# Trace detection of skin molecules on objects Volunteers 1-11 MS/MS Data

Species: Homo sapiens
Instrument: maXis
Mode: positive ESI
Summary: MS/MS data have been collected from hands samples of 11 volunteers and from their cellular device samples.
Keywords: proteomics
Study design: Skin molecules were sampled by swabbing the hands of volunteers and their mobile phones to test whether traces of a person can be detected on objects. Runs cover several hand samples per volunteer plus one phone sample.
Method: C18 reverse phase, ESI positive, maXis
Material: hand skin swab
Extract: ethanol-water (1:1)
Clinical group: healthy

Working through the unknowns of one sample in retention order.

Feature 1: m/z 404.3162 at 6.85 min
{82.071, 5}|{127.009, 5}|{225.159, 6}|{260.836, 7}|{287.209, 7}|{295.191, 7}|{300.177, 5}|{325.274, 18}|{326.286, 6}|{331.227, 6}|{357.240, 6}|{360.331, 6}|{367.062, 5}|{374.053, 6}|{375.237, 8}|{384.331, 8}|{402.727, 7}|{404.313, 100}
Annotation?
Ion formula probably C23H43NNaO3+. Another ion of the same compound would help confirm this.

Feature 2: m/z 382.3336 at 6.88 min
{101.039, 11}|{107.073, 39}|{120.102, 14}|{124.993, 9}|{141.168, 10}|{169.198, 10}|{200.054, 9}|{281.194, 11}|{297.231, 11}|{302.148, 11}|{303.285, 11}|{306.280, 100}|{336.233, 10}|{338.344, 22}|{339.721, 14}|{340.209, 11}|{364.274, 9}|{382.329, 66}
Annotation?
Ion formula probably C23H44NO3+.
Fragment ions: 101.039 = C8H5+; 107.073 = C7H9N+•; 120.102 = C5H14NO2+; 306.280 = C20H36NO+ loss of C3H8O2; 382.329 = C23H44NO3+ (precursor)

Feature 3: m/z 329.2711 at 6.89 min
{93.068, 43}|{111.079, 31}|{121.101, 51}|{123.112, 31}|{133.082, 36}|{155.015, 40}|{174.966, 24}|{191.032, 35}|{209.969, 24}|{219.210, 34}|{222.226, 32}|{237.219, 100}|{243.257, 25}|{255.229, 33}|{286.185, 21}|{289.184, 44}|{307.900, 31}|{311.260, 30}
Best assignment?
Ion formula probably C19H37O4+. Much of the strong signal is not assigned to this ion.

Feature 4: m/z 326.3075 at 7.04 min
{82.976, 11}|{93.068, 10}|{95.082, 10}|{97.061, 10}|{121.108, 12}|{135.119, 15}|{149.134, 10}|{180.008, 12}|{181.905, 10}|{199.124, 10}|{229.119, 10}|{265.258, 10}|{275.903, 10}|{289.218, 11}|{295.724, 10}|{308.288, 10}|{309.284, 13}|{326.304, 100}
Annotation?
Ion formula probably C20H40NO2+.

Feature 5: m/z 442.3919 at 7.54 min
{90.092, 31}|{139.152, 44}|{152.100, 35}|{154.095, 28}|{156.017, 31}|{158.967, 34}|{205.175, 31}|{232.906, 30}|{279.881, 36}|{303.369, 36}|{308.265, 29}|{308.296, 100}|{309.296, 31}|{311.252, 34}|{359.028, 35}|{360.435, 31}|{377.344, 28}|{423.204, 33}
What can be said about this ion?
Ion formula probably C26H52NO4+. Much of the strong signal is not assigned to this ion.

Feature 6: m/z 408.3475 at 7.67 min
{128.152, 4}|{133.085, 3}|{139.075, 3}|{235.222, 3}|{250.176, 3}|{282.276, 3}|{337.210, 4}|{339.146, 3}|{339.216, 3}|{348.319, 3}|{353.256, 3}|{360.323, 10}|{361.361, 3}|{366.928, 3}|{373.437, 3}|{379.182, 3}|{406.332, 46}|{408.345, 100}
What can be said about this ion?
Ion formula probably C23H47NNaO3+. Another ion of the same compound would help confirm this.

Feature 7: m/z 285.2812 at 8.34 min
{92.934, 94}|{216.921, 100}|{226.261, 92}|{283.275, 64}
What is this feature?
Ion formula probably C18H37O2+.

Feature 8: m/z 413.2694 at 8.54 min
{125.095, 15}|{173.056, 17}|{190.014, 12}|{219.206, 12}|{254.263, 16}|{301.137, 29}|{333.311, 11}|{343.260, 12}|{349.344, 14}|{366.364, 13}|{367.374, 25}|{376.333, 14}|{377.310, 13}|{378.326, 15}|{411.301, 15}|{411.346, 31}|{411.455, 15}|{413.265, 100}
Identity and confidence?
Ion formula probably C24H38NaO4+. Much of the strong signal is not assigned to this ion.

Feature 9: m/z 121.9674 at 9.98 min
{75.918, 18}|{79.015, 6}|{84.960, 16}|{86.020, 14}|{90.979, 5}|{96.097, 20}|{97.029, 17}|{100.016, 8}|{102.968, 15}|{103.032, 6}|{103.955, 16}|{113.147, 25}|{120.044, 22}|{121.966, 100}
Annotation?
Neutral losses: H2O to 103.955.
